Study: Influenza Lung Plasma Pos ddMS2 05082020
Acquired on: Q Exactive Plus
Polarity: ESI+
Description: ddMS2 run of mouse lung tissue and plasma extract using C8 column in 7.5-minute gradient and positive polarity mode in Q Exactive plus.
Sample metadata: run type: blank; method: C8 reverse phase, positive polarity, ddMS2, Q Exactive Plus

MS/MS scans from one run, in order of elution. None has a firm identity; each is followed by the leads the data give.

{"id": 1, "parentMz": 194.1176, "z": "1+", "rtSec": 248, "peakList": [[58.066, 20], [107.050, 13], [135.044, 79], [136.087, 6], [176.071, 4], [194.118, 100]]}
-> Likely formula C11H15NO2 ([M+H]+, ion C11H16NO2+). This scan alone may not settle the call. Estimated probability 0.87.
Fragment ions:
194.118 C11H16NO2+ (precursor)
135.044 C8H7O2+ (loss of C3H9N)
107.050 C7H7O+ (loss of C4H9NO)
58.066 C3H8N+

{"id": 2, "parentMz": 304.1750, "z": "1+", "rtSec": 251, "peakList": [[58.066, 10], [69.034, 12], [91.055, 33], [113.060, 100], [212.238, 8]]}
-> Likely C=C(C)C(=O)OCCOCCOCCOC(=O)C(=C)C (C14H22O6, [M+NH4]+). Class: Carboxylic acids and derivatives. Estimated probability 0.75.
Fragment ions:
113.060 C6H9O2+
91.055 C7H7+
69.034 C4H5O+
Possible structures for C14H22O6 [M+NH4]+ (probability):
C=C(C)C(=O)OCCOCCOCCOC(=O)C(=C)C (0.75)
not listed (0.25)

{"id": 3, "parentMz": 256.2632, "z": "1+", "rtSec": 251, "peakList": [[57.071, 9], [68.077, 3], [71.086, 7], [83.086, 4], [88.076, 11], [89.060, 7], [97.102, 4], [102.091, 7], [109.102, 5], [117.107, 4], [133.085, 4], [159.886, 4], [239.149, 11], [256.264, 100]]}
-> [M+H]+ of C16H33NO; a weak lead is Palmitamide, CCCCCCCCCCCCCCCC(N)=O or something close to it. Class: Fatty Acyls. Estimated probability 0.55.
Fragment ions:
256.264 C16H34NO+ (precursor)
109.102 C8H13+
102.091 C5H12NO+
97.102 C7H13+
88.076 C4H10NO+
83.086 C6H11+
71.086 C5H11+
57.071 C4H9+
Possible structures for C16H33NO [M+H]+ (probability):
Palmitamide, CCCCCCCCCCCCCCCC(N)=O (0.55)
not listed (0.45)

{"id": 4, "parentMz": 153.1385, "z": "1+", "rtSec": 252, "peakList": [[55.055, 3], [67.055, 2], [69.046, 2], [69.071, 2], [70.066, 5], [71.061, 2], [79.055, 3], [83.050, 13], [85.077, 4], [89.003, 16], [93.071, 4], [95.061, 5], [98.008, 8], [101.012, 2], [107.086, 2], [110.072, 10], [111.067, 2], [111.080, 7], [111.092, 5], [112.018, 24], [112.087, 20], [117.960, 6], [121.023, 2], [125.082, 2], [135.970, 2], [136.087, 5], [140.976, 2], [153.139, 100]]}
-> Tentative composition C9H17N2+. Another ion of the same compound would help confirm this.

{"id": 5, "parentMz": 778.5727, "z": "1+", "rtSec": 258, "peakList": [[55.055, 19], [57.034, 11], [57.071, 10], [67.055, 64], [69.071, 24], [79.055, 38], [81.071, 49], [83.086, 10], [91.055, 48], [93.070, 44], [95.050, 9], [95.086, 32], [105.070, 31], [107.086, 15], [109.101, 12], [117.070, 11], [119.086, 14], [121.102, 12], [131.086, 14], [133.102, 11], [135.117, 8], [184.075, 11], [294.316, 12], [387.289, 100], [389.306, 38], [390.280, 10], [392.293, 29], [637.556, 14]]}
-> The ion is C45H81NO7P+. Class: Glycerophospholipids. Estimated probability 1.00.
Fragment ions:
392.293 C24H40O4+•
389.306 C25H41O3+
294.316 C20H40N+
184.075 C5H15NO4P+
135.117 C10H15+
133.102 C10H13+
131.086 C10H11+
121.102 C9H13+
119.086 C9H11+
117.070 C9H9+
109.101 C8H13+
107.086 C8H11+
105.070 C8H9+
95.086 C7H11+
95.050 C6H7O+
93.070 C7H9+
91.055 C7H7+
83.086 C6H11+
81.071 C6H9+
79.055 C6H7+
69.071 C5H9+
67.055 C5H7+
57.071 C4H9+
57.034 C3H5O+
55.055 C4H7+

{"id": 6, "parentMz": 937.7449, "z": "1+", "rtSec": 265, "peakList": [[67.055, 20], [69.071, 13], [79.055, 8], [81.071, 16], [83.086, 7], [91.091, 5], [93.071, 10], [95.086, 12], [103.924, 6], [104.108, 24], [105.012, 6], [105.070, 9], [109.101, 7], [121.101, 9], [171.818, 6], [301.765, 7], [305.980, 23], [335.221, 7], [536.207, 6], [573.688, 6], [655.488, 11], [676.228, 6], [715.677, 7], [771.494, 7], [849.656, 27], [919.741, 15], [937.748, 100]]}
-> The ion is C57H102NaO8+. Another ion of the same compound would help confirm this.

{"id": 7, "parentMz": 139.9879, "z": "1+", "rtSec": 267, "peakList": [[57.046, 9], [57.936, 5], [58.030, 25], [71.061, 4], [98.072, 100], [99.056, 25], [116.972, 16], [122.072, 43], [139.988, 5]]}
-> No confident match or formula.

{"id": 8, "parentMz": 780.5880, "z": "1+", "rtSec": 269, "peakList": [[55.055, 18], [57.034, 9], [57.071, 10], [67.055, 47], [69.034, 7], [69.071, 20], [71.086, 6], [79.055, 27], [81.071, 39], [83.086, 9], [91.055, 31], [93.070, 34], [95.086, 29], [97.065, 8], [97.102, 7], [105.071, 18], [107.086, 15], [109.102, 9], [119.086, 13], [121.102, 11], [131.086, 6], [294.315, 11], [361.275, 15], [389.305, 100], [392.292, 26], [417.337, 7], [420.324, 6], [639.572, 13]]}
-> The ion is C45H83NO7P+. Class: Glycerophospholipids. Estimated probability 0.96.
Fragment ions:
639.572 C43H75O3+
417.337 C27H45O3+
392.292 C24H40O4+•
361.275 C23H37O3+
131.086 C10H11+
121.102 C9H13+
119.086 C9H11+
109.102 C8H13+
107.086 C8H11+
105.071 C8H9+
97.102 C7H13+
97.065 C6H9O+
95.086 C7H11+
93.070 C7H9+
91.055 C7H7+
83.086 C6H11+
81.071 C6H9+
79.055 C6H7+
71.086 C5H11+
69.071 C5H9+
69.034 C4H5O+
67.055 C5H7+
57.071 C4H9+
57.034 C3H5O+
55.055 C4H7+
